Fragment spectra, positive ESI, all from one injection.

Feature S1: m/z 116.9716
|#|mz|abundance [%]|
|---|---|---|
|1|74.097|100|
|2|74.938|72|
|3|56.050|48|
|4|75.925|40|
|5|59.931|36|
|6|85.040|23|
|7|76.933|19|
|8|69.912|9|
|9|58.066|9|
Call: Reads as inorganic or metal-containing ion. Confidence 0.80. Eluted at 11.4 min.

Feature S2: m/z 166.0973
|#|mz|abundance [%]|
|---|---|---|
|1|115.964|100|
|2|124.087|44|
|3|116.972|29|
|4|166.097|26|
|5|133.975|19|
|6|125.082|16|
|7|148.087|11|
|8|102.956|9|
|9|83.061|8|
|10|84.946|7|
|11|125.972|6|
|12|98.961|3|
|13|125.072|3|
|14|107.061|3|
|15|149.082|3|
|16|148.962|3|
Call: Mass differences fit H2O to 148.087, C2H2O to 124.087. Composition C8H12N3O+; not identified further. This scan alone may not settle the call. Much of the strong signal is not assigned to this ion. Eluted at 11.4 min.

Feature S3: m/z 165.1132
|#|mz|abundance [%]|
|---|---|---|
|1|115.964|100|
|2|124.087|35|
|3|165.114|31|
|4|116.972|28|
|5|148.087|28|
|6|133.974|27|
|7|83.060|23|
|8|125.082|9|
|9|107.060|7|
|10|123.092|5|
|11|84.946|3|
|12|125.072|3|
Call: Mass differences fit NH3 to 148.087. Best ion formula, uncertain: C8H13N4+. This scan alone may not settle the call. Much of the strong signal is not assigned to this ion. Eluted at 11.5 min.

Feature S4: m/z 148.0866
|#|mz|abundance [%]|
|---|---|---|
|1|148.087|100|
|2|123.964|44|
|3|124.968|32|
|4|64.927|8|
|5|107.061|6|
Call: Best ion formula, uncertain: C8H10N3+. Eluted at 11.5 min.

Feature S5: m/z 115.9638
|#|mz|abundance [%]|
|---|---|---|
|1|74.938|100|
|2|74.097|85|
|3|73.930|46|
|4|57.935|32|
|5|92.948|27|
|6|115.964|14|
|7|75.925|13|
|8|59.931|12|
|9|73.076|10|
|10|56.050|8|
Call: Reads as inorganic or metal-containing ion. Confidence 0.80. Eluted at 11.6 min.

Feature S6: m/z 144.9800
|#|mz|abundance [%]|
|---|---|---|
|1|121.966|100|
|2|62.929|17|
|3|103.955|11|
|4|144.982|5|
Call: Reads as inorganic or metal-containing ion. This scan alone may not settle the call. Confidence 0.58. Eluted at 11.7 min.

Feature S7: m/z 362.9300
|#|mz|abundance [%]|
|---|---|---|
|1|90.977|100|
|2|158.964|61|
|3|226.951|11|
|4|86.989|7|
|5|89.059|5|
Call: Probably not a sample metabolite as such: salt cluster ion, C2H9O10SNa6+. Confidence 0.97. Eluted at 11.7 min.

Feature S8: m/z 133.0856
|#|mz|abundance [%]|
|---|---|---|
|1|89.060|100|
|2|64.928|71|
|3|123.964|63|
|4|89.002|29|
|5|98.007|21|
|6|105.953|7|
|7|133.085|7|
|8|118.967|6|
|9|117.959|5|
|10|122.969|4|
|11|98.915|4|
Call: [M+H]+ of C6H12O3; best candidate, uncertain: Paraldehyde, CC1OC(C)OC(C)O1. Much of the strong signal is not assigned to this ion. Eluted at 11.7 min.

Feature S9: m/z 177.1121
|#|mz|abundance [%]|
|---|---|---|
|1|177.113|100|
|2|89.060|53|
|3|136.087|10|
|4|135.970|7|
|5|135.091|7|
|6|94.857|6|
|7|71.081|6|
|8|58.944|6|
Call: The ion at 89.060 would be the monomer if this is a proton-bound dimer. Fragments with one fitting formula: 136.087 C7H10N3+, 135.091 C8H11N2+, 89.060 C4H9O2+. Commonly read as 89.060 (polyethylene glycol unit), though other structures fit. Tentative formulas, best first: C8H17O4+, score 0.09. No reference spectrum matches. Eluted at 11.7 min.

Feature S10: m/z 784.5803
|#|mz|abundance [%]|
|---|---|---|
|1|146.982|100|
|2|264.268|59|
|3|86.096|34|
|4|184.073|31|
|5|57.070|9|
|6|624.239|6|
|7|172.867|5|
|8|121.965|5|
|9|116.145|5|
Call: Fragment formulas: 264.268 C18H34N+, 146.982 C2H5NaO4P+. Likely the lipid PC 34:0 (C42H84NO8P, [M+Na]+). Confidence 0.85. Eluted at 11.7 min.

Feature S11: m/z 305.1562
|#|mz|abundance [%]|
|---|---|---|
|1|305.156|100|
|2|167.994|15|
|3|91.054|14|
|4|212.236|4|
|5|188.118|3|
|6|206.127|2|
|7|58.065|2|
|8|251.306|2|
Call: Composition C12H26NaO7+; not identified further. This ion alone may not settle the call. Eluted at 11.7 min.

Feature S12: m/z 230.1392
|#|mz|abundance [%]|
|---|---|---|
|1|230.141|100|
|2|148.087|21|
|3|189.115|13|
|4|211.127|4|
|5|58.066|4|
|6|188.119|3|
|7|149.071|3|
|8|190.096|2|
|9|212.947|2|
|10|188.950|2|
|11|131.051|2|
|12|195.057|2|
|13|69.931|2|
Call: Fragment formulas: 188.119 C11H14N3+, 148.087 C8H10N3+, 58.066 C3H8N+. Best ion formula, uncertain: C12H16N5+. Confidence 0.56. Eluted at 11.7 min.

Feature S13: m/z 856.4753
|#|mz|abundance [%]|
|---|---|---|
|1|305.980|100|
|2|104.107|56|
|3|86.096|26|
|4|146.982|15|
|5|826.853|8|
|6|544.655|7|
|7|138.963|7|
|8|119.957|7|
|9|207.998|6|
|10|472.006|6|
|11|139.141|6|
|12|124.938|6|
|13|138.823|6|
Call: Fragments with one fitting formula: 104.107 C5H14NO+, 86.096 C5H12N+. Commonly read as 104.107 (choline), 86.096 (leucine or isoleucine immonium), though other structures fit. Formula: undetermined. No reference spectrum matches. Eluted at 11.8 min.

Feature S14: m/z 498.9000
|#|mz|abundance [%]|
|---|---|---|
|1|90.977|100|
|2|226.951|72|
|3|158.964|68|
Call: Probably not a sample metabolite as such: salt cluster ion, C7H3O10F6Na6+. Confidence 0.96. Eluted at 11.8 min.

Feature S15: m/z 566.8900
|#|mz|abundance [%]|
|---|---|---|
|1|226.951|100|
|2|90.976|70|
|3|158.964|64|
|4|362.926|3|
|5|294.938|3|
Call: Reads as inorganic or metal-containing ion. Confidence 0.80. Eluted at 11.8 min.

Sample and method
Sample origin: Mus musculus
Acquired on: Q Exactive
Preparation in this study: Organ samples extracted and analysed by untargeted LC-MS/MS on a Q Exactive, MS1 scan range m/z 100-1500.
Run details: material: thymus; sex: female
Study: ABX 3D Mouse Plates 22-28
Repository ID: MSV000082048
